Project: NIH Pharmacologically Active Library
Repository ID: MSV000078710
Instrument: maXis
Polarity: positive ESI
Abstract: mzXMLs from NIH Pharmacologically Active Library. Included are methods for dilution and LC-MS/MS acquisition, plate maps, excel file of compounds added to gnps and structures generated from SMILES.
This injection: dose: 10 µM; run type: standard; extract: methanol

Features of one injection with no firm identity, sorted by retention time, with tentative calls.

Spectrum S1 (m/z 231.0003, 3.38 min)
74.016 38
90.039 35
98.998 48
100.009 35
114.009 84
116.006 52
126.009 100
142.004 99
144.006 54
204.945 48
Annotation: Tentative composition C8H8ClN2O2S+. Some main peaks are unassigned, so the spectrum may be mixed.

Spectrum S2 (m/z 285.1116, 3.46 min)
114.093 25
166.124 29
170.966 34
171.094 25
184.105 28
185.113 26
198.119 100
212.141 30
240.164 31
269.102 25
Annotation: Ion formula C15H18NaO4+; adduct and structure open. Another ion of the same compound would help confirm this. Some main peaks are unassigned, so the spectrum may be mixed.

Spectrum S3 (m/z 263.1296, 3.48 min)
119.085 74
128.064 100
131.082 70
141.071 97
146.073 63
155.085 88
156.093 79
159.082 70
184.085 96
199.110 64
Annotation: Ion formula C15H19O4+; adduct and structure open.
Annotated peaks: m/z 119.085 C9H11+ | m/z 141.071 C11H9+ | m/z 155.085 C12H11+ | m/z 199.110 C14H15O+ loss of CH2O2 + H2O

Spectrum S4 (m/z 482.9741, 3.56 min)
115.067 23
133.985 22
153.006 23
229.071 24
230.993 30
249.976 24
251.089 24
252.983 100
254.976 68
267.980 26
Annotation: Ion formula C16H14Cl2N4NaO4S2+; adduct and structure open. Another ion of the same compound would help confirm this.
Annotated peaks: m/z 251.089 C12H12N4NaO+

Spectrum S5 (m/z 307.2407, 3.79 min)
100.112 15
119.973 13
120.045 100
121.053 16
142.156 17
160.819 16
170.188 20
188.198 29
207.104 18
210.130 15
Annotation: [M+H]+ of C18H30N2O2; best candidate, uncertain: butacaine, CCCCN(CCCC)CCCOC(=O)c1ccc(N)cc1. Some main peaks are unassigned, so the spectrum may be mixed.

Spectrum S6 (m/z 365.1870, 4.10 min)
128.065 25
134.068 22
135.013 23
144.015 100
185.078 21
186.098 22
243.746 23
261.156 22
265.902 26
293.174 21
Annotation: Tentative composition C12H32N4NaO3P2+. Another ion of the same compound would help confirm this.

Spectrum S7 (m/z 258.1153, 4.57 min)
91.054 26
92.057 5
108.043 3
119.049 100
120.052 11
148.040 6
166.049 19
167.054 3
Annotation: Tentative composition C12H20NO3S+.
Annotated peaks: m/z 91.054 C7H7+ | m/z 119.049 C8H7O+ | m/z 166.049 C8H8NO3+ loss of C4H12S

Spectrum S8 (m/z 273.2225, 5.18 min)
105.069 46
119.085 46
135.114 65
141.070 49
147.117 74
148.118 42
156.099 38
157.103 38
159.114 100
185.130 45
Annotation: Tentative composition C19H29O+. Some main peaks are unassigned, so the spectrum may be mixed.

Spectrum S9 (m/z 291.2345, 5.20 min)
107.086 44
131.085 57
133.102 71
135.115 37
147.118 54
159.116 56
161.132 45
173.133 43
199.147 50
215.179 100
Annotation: C19H31O2+; most likely C19H30O2 as [M+H]+. No structure assigned.
Chance of each structure for C19H30O2 [M+H]+: Androsterone, CC12CCC3C(CCC4CC(O)CCC43C)C1CCC2=O (22%) | CC12CCC(O)CC1CCC1C3CCC(=O)CC3CCC12 (6%) | 3-Hydroxyandrostan-16-one, CC12CCC3C(CCC4CC(O)CCC43C)C1CC(=O)C2 (6%) | CC12CCC3C(CCC4(C)C(=O)CCC34)C1CCC(O)C2 (3%) | other (63%)
Annotated peaks: m/z 107.086 C8H11+ | m/z 131.085 C10H11+ | m/z 133.102 C10H13+ | m/z 135.115 C10H15+ | m/z 147.118 C11H15+ | m/z 159.116 C12H15+ | m/z 161.132 C12H17+ | m/z 173.133 C13H17+ | m/z 215.179 C16H23+ loss of C3H8O2

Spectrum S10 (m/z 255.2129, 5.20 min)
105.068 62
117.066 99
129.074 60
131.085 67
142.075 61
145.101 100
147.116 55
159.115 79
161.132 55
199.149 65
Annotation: Tentative composition C19H27+.
Annotated peaks: m/z 105.068 C8H9+ | m/z 131.085 C10H11+ | m/z 145.101 C11H13+ | m/z 147.116 C11H15+ | m/z 159.115 C12H15+ loss of C7H12 | m/z 161.132 C12H17+ loss of C7H10 | m/z 199.149 C15H19+ loss of C4H8

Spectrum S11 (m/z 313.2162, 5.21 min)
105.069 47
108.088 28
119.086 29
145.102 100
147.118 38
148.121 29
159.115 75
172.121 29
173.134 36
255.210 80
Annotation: C19H30NaO2+; most likely C19H30O2 as [M+Na]+. No structure assigned. Another ion of the same compound would help confirm this.
Annotated peaks: m/z 105.069 C8H9+ | m/z 119.086 C9H11+ | m/z 145.102 C11H13+ | m/z 147.118 C11H15+

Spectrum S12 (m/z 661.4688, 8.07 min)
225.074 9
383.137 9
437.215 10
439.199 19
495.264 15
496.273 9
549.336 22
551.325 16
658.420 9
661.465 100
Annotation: Tentative composition C36H64N2NaO7+. What was isolated is the M+2 isotope of that ion.

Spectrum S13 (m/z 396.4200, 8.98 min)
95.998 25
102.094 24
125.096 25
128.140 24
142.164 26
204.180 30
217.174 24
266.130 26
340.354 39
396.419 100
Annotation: Tentative composition C26H54NO+. Some main peaks are unassigned, so the spectrum may be mixed.
